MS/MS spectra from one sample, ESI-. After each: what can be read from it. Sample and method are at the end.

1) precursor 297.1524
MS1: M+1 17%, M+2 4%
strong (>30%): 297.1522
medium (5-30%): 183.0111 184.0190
[M-H]- of C16H26O3S; a weak lead is 4-decan-3-ylbenzenesulfonic acid, CCCCCCCC(CC)c1ccc(S(=O)(=O)O)cc1 or something close to it. Class: Benzene and substituted derivatives. It comes off at 653 s.
Candidates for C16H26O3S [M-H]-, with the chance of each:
4-decan-2-ylbenzenesulfonic acid, CCCCCCCCC(C)c1ccc(S(=O)(=O)O)cc1 0.23
4-decan-3-ylbenzenesulfonic acid, CCCCCCCC(CC)c1ccc(S(=O)(=O)O)cc1 0.06
C10-LAS, CCCCCCC(CCC)c1ccc(S(=O)(=O)O)cc1 0.04
4-decan-5-ylbenzenesulfonic acid, CCCCCC(CCCC)c1ccc(S(=O)(=O)O)cc1 0.04
not listed 0.63
Assigned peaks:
183.0111: C8H7O3S-
184.0190: C8H8O3S-•
297.1522: precursor

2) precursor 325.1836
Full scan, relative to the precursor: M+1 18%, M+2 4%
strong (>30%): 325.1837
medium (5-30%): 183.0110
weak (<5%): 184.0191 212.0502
Likely formula C18H30O3S ([M-H]-, ion C18H29O3S-). Class: Benzene and substituted derivatives. It comes off at 646 s.
Candidates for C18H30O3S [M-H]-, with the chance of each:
Dodecylbenzenesulfonic acid, CCCCCCCCCCCCc1ccc(S(=O)(=O)O)cc1 0.30
4-dodecan-3-ylbenzenesulfonic acid, CCCCCCCCCC(CC)c1ccc(S(=O)(=O)O)cc1 0.07
2-dodecylbenzenesulfonic acid, CCCCCCCCCCCCc1ccccc1S(=O)(=O)O 0.04
not listed 0.59
Assigned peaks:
183.0110: C8H7O3S-
325.1837: precursor

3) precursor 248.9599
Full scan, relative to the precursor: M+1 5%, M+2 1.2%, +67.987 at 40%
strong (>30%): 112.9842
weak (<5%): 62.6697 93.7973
Reads as salt cluster ion (C4H4O8Na3-). A better scan would help confirm this. It comes off at 653 s.

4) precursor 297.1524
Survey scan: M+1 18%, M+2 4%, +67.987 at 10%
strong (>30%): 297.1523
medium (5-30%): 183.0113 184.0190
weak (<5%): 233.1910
[M-H]- of C16H26O3S; a weak lead is 4-decan-2-ylbenzenesulfonic acid, CCCCCCCCC(C)c1ccc(S(=O)(=O)O)cc1 or something close to it. Class: Benzene and substituted derivatives. It comes off at 643 s.
Candidates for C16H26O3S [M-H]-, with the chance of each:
4-decan-2-ylbenzenesulfonic acid, CCCCCCCCC(C)c1ccc(S(=O)(=O)O)cc1 0.28
4-decylbenzenesulfonic acid, CCCCCCCCCCc1ccc(S(=O)(=O)O)cc1 0.08
4-decan-5-ylbenzenesulfonic acid, CCCCCC(CCCC)c1ccc(S(=O)(=O)O)cc1 0.03
4-(7-methylnonan-2-yl)benzenesulfonic acid, CCC(C)CCCCC(C)c1ccc(S(=O)(=O)O)cc1 0.03
not listed 0.58
Assigned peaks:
183.0113: C8H7O3S-
184.0190: C8H8O3S-•
233.1910: C16H25O-
297.1523: precursor

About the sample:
Organism: Homo sapiens
MS platform: Thermo Q Exactive HF hybrid Orbitrap
Time: mid-childhood
Clinical group: no peanut allergy
Material: stool
Method: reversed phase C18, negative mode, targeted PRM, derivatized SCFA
Run details: treatment: control_mid-childhood; chromatography: Reversed phase; Acquity BEH C18 (150 x 2mm, 1.7um)
Study: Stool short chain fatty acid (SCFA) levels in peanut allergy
